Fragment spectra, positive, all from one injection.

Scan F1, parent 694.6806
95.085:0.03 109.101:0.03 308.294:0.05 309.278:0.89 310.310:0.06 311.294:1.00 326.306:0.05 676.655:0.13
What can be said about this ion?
Formula candidates: C43H88N3O3+, score 0.59. If right, neutral C43H87N3O3, [M+H]+. If C43H88N3O3+: peaks explained: 326.306 C20H40NO2+, 311.294 C20H39O2+, 310.310 C20H40NO+, 309.278 C20H37O2+, 308.294 C20H38NO+. RT = 25.0 min

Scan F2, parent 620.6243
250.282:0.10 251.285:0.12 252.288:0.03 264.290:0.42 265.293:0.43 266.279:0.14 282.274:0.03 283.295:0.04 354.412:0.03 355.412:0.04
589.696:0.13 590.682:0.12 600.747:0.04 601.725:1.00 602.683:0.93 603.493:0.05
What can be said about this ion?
Best ion formula, uncertain: C41H80NO2+. The selected precursor is its M+2 isotope peak. RT = 25.1 min

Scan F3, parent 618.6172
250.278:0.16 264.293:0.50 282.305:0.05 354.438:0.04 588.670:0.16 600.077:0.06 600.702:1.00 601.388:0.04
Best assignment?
The ion is C41H80NO2+. A better scan would help confirm this. Much of the strong signal is not assigned to this ion. RT = 25.1 min

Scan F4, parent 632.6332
264.277:0.47 278.300:0.25 282.296:0.04 368.419:0.03 602.636:0.15 614.597:1.00[C42H78O2+•] 615.309:0.03
Identity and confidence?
A weak lead: Cer 42:1;O2, C42H83NO3, [M+H-H2O]+. A better scan would help confirm this. (p = 0.67). RT = 25.2 min

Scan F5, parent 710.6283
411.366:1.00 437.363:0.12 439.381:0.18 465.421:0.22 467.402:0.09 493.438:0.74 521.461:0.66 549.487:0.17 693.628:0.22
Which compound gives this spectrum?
The ion is C43H84NO6+. A better scan would help confirm this. RT = 25.3 min

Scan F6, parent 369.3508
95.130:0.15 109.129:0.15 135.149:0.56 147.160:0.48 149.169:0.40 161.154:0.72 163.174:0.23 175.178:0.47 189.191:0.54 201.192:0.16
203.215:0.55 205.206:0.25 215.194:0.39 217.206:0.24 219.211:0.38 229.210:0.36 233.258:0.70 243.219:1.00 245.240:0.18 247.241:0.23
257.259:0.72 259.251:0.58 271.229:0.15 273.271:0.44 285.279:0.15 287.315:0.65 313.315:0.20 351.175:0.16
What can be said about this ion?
Small ions: 161.154 C9H21O2+, 147.160 C6H19N4+. RT = 25.5 min

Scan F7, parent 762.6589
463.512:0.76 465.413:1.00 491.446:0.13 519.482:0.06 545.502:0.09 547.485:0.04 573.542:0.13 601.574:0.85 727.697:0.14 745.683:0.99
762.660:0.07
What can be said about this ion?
Best ion formula, uncertain: C47H88NO6+. A better scan would help confirm this. RT = 25.5 min

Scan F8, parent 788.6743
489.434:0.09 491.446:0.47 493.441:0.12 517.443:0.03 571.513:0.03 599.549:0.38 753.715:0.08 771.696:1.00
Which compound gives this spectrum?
Best ion formula, uncertain: C49H90NO6+. A better scan would help confirm this. Much of the strong signal is not assigned to this ion. RT = 25.6 min

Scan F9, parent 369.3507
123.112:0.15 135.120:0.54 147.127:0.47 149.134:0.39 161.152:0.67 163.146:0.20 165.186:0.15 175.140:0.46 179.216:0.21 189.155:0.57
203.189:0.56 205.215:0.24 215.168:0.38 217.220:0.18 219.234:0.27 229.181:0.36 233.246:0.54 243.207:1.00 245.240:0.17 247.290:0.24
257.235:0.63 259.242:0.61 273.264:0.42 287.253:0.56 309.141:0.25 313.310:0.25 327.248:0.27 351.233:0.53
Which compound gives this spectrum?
Best ion formula, uncertain: C27H45+. A better scan would help confirm this. Much of the strong signal is not assigned to this ion. RT = 25.6 min

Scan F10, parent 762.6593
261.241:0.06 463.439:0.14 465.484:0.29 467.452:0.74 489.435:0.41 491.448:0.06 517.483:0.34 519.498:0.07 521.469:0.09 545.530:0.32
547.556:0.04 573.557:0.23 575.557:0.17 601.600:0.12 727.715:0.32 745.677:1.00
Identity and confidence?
The ion is C47H88NO6+. A better scan would help confirm this. RT = 25.7 min

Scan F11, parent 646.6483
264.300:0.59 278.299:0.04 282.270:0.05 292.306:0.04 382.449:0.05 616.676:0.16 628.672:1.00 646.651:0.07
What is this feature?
Best ion formula, uncertain: C43H84NO2+. A better scan would help confirm this. Much of the strong signal is not assigned to this ion. RT = 25.7 min

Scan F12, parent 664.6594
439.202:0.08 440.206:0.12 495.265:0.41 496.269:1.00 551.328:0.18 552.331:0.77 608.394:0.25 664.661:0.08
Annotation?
Best ion formula, uncertain: C43H86NO3+. Much of the strong signal is not assigned to this ion. RT = 25.7 min

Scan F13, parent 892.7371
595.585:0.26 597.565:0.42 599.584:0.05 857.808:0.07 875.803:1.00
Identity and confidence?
Best ion formula, uncertain: C57H98NO6+. Much of the strong signal is not assigned to this ion. RT = 26.0 min

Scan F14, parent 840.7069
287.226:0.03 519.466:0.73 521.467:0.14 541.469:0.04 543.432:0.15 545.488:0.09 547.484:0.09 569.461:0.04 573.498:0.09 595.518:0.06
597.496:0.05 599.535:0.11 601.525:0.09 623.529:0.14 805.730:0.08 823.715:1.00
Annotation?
Best ion formula, uncertain: C53H94NO6+. RT = 26.1 min

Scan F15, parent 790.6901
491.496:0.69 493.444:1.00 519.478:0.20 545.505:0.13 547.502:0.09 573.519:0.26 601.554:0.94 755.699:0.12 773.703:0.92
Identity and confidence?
The ion is C49H92NO6+. A better scan would help confirm this. RT = 26.1 min

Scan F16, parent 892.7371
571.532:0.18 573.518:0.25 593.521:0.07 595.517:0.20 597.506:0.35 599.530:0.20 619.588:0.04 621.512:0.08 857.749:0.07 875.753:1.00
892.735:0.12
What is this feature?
Best ion formula, uncertain: C57H98NO6+. A better scan would help confirm this. Much of the strong signal is not assigned to this ion. RT = 26.2 min

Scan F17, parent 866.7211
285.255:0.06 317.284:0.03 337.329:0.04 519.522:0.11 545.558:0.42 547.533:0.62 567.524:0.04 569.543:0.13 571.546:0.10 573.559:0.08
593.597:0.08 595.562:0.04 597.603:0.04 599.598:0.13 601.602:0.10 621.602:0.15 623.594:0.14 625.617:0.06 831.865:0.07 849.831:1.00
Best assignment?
Best ion formula, uncertain: C55H96NO6+. RT = 26.3 min

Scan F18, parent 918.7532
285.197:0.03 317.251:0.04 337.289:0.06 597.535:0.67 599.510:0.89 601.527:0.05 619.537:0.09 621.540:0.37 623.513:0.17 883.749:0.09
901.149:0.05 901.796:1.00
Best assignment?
Best ion formula, uncertain: C59H100NO6+. RT = 26.3 min

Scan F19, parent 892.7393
91.054:0.17[C7H7+] 93.070:0.17[C7H9+] 95.085:0.27[C7H11+] 105.070:0.12[C8H9+] 107.085:0.14[C8H11+] 109.101:0.17[C8H13+] 117.070:0.10[C9H9+] 119.085:0.16[C9H11+] 121.101:0.27[C9H13+] 123.117:0.11[C9H15+]
131.086:0.18[C10H11+] 133.101:0.15[C10H13+] 135.117:0.20[C10H15+] 145.101:0.12[C11H13+] 147.117:0.10[C11H15+] 149.133:0.11[C11H17+] 161.132:0.10[C12H17+] 201.164:0.12[C15H21+] 311.258:0.17[C19H35O3+] 317.209:1.00
318.212:0.42 337.274:0.11[C21H37O3+] 547.473:0.16[C35H63O4+] 571.473:0.16[C37H63O4+] 573.488:0.38[C37H65O4+] 597.487:0.16[C39H65O4+] 621.487:0.13[C41H65O4+] 636.468:0.12
Annotation?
The ion is C57H98NO6+. Likely class: Glycerolipids. (p = 0.91). RT = 26.3 min

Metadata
MS platform: LTQ Velos ETD
Method: LC-MS/MS lipidomics positive mode
Run type: pooled QC
Dataset: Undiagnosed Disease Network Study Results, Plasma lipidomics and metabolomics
